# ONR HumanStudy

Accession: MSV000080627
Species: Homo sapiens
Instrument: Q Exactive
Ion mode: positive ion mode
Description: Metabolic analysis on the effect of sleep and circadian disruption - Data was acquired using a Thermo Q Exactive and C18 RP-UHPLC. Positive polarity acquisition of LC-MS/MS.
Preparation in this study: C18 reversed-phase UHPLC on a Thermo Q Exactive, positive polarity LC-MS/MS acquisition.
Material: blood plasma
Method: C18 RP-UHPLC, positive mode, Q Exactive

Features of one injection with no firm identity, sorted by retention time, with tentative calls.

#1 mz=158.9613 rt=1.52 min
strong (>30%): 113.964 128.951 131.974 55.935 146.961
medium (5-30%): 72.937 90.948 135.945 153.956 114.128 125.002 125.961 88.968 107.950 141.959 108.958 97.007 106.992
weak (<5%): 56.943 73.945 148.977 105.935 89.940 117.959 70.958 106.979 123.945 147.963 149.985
Likely inorganic or metal-containing ion.

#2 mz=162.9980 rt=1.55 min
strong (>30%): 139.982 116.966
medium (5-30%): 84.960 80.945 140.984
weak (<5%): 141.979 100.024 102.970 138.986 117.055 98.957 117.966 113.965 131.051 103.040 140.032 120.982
Likely inorganic or metal-containing ion.

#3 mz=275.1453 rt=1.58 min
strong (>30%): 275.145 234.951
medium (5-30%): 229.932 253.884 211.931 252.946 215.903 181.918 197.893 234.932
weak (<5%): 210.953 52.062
Likely inorganic or metal-containing ion. A better scan would help confirm this.
